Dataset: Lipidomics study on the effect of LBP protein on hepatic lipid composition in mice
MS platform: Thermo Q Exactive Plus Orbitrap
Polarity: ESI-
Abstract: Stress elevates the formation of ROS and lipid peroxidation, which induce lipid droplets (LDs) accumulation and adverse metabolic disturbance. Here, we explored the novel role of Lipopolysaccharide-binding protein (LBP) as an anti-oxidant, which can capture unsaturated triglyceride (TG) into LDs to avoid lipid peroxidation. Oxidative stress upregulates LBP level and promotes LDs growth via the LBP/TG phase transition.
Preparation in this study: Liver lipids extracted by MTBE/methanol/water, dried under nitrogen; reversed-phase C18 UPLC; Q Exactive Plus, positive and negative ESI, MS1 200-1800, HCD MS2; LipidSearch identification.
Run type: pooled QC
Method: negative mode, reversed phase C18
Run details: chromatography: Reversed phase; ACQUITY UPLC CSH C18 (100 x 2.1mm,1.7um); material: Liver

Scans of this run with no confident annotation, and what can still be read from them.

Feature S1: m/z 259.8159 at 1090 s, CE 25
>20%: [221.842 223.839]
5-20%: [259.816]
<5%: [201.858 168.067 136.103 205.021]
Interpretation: Reads as inorganic or metal-containing ion. (p = 0.80)

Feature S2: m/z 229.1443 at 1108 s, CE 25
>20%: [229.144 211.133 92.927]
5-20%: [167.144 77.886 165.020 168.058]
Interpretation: Tentative composition C12H21O4-. The spectrum may be mixed.

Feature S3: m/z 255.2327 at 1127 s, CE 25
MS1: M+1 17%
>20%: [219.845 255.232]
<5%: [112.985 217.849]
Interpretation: Tentative composition C16H31O2-. Possibly formed in the source. Some main peaks are unassigned, so the spectrum may be mixed.
